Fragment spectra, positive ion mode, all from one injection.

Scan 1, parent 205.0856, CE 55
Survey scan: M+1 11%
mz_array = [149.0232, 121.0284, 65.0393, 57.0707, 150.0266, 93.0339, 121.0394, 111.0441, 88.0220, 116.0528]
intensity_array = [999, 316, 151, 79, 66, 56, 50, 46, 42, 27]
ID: [M+H-H2O]+ of C12H14O4; probably Monobutyl phthalate, CCCCOC(=O)c1ccccc1C(=O)O or a near isomer. Class: Benzene and substituted derivatives. Confidence 0.87. Retention time: 8.5 min.
Annotated peaks: 57.0707 C4H9+; 65.0393 C5H5+; 93.0339 C6H5O+; 111.0441 C6H7O2+; 121.0284 C7H5O2+; 149.0232 C8H5O3+
Structure candidates for C12H14O4 [M+H-H2O]+, most likely first: 0.35 Monobutyl phthalate, CCCCOC(=O)c1ccccc1C(=O)O; 0.65 not listed

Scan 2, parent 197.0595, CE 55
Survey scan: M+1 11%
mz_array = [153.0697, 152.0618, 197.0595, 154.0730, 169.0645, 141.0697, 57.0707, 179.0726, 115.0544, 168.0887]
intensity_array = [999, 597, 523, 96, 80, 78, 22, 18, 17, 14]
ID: [M+H]+ of C13H8O2; best candidate, uncertain: 6H-benzo[c]chromen-6-one, O=c1oc2ccccc2c2ccccc12. Confidence 0.59. Retention time: 8.5 min.
Annotated peaks: 141.0697 C11H9+; 152.0618 C12H8+•; 153.0697 C12H9+; 169.0645 C12H9O+; 197.0595 C13H9O2+ precursor
Structure candidates for C13H8O2 [M+H]+, most likely first: 0.59 6H-benzo[c]chromen-6-one, O=c1oc2ccccc2c2ccccc12; 0.06 C=c1oc(=O)c2cccc3cccc1c32; 0.35 not listed

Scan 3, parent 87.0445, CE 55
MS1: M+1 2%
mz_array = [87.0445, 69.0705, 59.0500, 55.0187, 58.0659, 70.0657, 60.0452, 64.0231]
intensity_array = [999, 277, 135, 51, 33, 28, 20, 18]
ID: Mass differences fit CO to 59.0500, CH4O to 55.0187. Formula: undetermined. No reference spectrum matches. Retention time: 8.5 min.

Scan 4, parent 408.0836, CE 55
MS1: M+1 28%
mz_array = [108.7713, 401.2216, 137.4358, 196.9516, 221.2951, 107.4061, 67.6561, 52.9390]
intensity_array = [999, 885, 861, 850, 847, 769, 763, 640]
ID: Tentative composition C20H19KNO6+. Another ion of the same compound would help confirm this. Much of the strong signal is not assigned to this ion. Retention time: 8.5 min.

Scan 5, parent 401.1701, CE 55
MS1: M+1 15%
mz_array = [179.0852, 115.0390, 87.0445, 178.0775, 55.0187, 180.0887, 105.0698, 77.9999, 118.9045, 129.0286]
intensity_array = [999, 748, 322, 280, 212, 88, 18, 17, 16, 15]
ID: Tentative composition C21H25N2O6+. Confidence 0.60. Retention time: 8.6 min.
Annotated peaks: 55.0187 C3H3O+; 87.0445 C4H7O2+; 115.0390 C5H7O3+; 178.0775 C14H10+•; 179.0852 C14H11+

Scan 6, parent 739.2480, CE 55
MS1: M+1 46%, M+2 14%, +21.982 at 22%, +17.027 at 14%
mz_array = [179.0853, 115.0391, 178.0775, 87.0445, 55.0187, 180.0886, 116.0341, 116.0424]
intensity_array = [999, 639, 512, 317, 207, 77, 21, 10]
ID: Tentative composition C40H39N2O12+. Confidence 0.56. Retention time: 8.6 min.
Annotated peaks: 55.0187 C3H3O+; 87.0445 C4H7O2+; 115.0391 C5H7O3+; 178.0775 C14H10+•; 179.0853 C14H11+
Structure candidates for C20H19NO6 [2M+H]+, most likely first: 0.19 COC(=O)CCC(=O)ONC(=O)OCC1c2ccccc2-c2ccccc21 (in silico); 0.81 not listed

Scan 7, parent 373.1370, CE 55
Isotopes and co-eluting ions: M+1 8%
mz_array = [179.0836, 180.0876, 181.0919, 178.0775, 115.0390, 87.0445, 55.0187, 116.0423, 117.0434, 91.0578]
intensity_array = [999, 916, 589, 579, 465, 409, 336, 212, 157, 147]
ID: By mass alone: 115.0390 C5H7O3+, 87.0445 C4H7O2+. Formula: undetermined. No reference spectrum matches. Retention time: 8.6 min.

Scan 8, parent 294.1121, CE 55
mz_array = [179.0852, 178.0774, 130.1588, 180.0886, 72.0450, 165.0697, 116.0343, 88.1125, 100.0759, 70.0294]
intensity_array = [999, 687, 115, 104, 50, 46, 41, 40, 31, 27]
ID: Tentative composition C18H16NO3+. Confidence 0.52. Retention time: 8.6 min.
Annotated peaks: 72.0450 C3H6NO+; 116.0343 C4H6NO3+; 165.0697 C13H9+; 178.0774 C14H10+•; 179.0852 C14H11+

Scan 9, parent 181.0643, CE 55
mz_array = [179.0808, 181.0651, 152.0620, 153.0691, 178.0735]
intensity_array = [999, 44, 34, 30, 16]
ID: C13H9O+; most likely C13H8O as [M+H]+. No structure assigned. Much of the strong signal is not assigned to this ion. The spectrum may be mixed. Retention time: 8.6 min.

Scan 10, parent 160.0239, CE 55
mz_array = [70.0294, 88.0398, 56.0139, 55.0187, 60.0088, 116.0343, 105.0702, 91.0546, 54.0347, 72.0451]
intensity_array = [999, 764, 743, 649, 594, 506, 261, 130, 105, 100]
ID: C5H6NO5+; most likely C5H5NO5 as [M+H]+. No structure assigned. Confidence 0.84. Retention time: 8.6 min.
Annotated peaks: 54.0347 C3H4N+; 55.0187 C3H3O+; 56.0139 C2H2NO+; 60.0088 CH2NO2+; 70.0294 C3H4NO+; 72.0451 C3H6NO+; 88.0398 C3H6NO2+; 116.0343 C4H6NO3+
Structure candidates for C5H5NO5 [M+H]+, most likely first: 0.49 (2,5-dioxopyrrolidin-1-yl) hydrogen carbonate, O=C(O)ON1C(=O)CCC1=O; 0.03 7-hydroxy-1,3-dioxa-7-azaspiro[3.4]octane-2,8-dione, O=C1OC2(CCN(O)C2=O)O1; 0.48 not listed

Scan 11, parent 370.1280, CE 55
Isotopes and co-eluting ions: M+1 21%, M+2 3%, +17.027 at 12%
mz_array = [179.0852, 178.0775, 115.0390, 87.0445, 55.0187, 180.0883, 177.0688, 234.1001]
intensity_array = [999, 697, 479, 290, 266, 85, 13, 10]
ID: Tentative composition C20H20NO6+. Another ion of the same compound would help confirm this. Confidence 0.89. Retention time: 8.6 min.
Annotated peaks: 55.0187 C3H3O+; 87.0445 C4H7O2+; 115.0390 C5H7O3+; 178.0775 C14H10+•; 179.0852 C14H11+

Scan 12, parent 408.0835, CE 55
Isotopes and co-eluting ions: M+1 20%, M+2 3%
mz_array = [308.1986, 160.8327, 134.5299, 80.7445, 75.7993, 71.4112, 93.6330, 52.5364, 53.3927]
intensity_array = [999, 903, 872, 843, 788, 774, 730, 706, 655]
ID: Tentative composition C20H19KNO6+. Another ion of the same compound would help confirm this. Much of the strong signal is not assigned to this ion. Retention time: 8.7 min.

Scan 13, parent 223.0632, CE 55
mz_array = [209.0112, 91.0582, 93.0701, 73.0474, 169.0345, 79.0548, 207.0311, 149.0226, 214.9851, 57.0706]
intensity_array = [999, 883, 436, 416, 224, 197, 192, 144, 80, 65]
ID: By mass alone: 93.0701 C7H9+, 79.0548 C6H7+. Formula: undetermined. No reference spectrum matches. Retention time: 8.7 min.

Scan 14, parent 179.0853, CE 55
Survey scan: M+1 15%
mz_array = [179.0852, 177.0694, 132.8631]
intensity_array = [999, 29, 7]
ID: Composition C14H11+; not identified further. A better scan would help confirm this. Retention time: 8.7 min.

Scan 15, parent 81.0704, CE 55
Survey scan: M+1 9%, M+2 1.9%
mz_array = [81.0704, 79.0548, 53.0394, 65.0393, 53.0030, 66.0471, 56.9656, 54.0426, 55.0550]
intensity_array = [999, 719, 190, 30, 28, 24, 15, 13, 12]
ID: Mass differences fit C2H4 to 53.0394. By mass alone: 79.0548 C6H7+. Formula: undetermined. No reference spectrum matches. Retention time: 8.7 min.

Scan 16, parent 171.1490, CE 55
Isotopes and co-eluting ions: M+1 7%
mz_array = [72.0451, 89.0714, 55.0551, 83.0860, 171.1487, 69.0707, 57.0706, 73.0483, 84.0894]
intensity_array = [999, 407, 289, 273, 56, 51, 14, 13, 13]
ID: C9H19N2O+; most likely C9H18N2O as [M+H]+. No structure assigned. Confidence 0.89. Retention time: 8.8 min.
Annotated peaks: 55.0551 C4H7+; 69.0707 C5H9+; 72.0451 C3H6NO+; 83.0860 C6H11+; 89.0714 C3H9N2O+; 171.1487 C9H19N2O+ precursor
Structure candidates for C9H18N2O [M+H]+, most likely first: 0.28 3-Cyclohexyl-1,1-dimethylurea, CN(C)C(=O)NC1CCCCC1; 0.72 not listed

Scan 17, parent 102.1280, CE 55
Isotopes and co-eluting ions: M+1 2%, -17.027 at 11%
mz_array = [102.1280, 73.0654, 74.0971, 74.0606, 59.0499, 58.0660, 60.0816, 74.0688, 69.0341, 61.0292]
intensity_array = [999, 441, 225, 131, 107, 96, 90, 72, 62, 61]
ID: Tentative composition C6H16N+. Retention time: 8.8 min.

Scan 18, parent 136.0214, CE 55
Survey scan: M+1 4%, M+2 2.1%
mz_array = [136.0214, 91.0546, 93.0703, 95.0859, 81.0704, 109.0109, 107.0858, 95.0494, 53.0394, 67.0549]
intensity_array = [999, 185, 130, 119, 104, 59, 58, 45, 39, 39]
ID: Tentative composition C7H6NS+. Retention time: 8.8 min.

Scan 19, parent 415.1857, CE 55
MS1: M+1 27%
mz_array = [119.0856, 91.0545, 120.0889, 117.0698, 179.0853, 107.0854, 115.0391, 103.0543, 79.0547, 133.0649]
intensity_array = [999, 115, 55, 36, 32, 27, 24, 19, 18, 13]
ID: Tentative composition C22H27N2O6+. A better scan would help confirm this. Confidence 0.73. Retention time: 8.8 min.
Annotated peaks: 91.0545 C7H7+; 119.0856 C9H11+

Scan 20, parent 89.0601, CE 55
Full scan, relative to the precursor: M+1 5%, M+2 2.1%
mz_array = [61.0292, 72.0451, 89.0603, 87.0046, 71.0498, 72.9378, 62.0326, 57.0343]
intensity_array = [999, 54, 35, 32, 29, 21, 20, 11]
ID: C4H9O2+; most likely C4H8O2 as [M+H]+. No structure assigned. Confidence 0.76. Retention time: 8.8 min.
Annotated peaks: 61.0292 C2H5O2+; 89.0603 C4H9O2+ precursor
Structure candidates for C4H8O2 [M+H]+, most likely first: 0.41 Ethyl acetate, CCOC(C)=O; 0.05 2-methoxy-3-methyloxirane, COC1OC1C; 0.04 2-methyloxetan-2-ol, CC1(O)CCO1; 0.50 not listed

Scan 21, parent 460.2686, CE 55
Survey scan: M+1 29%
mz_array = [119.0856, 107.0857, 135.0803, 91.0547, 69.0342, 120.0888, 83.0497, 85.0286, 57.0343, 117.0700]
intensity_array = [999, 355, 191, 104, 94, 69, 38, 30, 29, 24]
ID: Candidate ion formulas, none certain: C26H38NO6+ (score 0.90, explains 76%). Assuming C26H38NO6+: fragment formulas: 135.0803 C9H11O+, 119.0856 C9H11+, 107.0857 C8H11+, 91.0547 C7H7+, 69.0342 C4H5O+. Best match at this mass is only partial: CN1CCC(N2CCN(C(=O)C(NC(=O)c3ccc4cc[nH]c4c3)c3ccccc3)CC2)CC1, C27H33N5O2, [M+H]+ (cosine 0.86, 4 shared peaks). Retention time: 8.9 min.

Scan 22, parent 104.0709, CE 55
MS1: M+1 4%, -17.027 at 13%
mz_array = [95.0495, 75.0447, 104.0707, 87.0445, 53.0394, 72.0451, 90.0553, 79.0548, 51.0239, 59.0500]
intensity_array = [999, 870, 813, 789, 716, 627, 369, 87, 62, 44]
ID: C4H10NO2+; most likely C4H9NO2 as [M+H]+. No structure assigned. Confidence 0.96. Retention time: 8.9 min.
Annotated peaks: 51.0239 C4H3+; 59.0500 C3H7O+; 72.0451 C3H6NO+; 75.0447 C3H7O2+; 87.0445 C4H7O2+; 90.0553 C3H8NO2+; 104.0707 C4H10NO2+ precursor

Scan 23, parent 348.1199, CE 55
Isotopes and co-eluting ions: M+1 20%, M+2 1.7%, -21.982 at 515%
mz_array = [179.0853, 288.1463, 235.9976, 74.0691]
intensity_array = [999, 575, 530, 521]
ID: Tentative composition C19H19NNaO4+. Another ion of the same compound would help confirm this. Retention time: 8.9 min.

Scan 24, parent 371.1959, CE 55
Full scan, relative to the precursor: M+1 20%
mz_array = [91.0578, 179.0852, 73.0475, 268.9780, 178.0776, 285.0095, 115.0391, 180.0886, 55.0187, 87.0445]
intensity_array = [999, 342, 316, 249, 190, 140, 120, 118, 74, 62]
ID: Composition C21H27N2O4+; not identified further. Much of the strong signal is not assigned to this ion. Retention time: 9.0 min.

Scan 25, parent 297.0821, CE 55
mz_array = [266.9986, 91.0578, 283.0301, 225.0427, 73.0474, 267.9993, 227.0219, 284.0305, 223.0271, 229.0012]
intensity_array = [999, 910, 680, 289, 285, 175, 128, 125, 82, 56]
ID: Likely siloxane background ion. Confidence 0.95. Retention time: 9.0 min.

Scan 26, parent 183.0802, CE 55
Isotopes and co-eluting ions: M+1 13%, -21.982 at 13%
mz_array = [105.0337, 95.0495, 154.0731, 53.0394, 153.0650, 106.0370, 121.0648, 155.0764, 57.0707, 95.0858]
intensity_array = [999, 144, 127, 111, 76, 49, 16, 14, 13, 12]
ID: Likely Benzophenone, O=C(c1ccccc1)c1ccccc1 (C13H10O, [M+H]+). Confidence 0.86. Retention time: 9.0 min.
Annotated peaks: 53.0394 C4H5+; 95.0495 C6H7O+; 105.0337 C7H5O+ benzoyl
Structure candidates for C13H10O [M+H]+, most likely first: 0.86 Benzophenone, O=C(c1ccccc1)c1ccccc1; 0.14 not listed

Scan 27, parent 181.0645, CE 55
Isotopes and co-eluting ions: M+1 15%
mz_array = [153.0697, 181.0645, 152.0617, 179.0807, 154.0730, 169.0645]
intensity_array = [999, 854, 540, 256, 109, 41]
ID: C13H9O+; most likely C13H8O as [M+H]+. No structure assigned. Confidence 0.83. Retention time: 9.0 min.
Annotated peaks: 152.0617 C12H8+•; 153.0697 C12H9+; 181.0645 C13H9O+ precursor
Structure candidates for C13H8O [M+H]+, most likely first: 0.30 Fluorenone, O=C1c2ccccc2-c2ccccc21; 0.09 Phenalen-1-one, O=C1C=Cc2cccc3cccc1c23; 0.03 2-phenylbicyclo[4.1.0]hepta-1(6),2,4-trien-7-one, O=c1c2cccc(-c3ccccc3)c12; 0.58 not listed

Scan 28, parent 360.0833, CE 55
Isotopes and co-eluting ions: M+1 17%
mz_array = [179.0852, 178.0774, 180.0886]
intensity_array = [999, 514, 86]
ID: Tentative composition C19H15NNaO5+. Confidence 0.60. Retention time: 9.1 min.
Annotated peaks: 178.0774 C14H10+•; 179.0852 C14H11+
Structure candidates for C19H15NO5 [M+Na]+, most likely first: 0.46 O=C(OCC1c2ccccc2-c2ccccc21)ON1C(=O)CCC1=O; 0.54 not listed

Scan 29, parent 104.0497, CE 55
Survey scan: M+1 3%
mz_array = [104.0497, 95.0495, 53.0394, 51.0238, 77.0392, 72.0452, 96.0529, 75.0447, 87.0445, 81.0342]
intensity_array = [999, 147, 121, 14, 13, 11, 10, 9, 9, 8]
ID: Composition C7H6N+; not identified further. Retention time: 9.1 min.

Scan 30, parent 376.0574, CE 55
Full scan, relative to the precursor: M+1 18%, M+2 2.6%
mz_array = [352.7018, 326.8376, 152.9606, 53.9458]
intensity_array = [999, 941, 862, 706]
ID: Likely inorganic or metal-containing ion. Confidence 0.65. Retention time: 9.1 min.

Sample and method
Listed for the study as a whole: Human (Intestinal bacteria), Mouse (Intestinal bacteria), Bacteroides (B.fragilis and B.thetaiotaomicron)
MS platform: Thermo Q-Exactive HF
Treatment: 13C-labelled inulin tracer
Method: Fmoc-derivatization-LC-HRMS
Material: culture medium supernatant
Time: 24 h
Project: Investigation of polyamine biosynthesis and metabolism in gut microbiome by stale isotope resolved metabolomics
Accession: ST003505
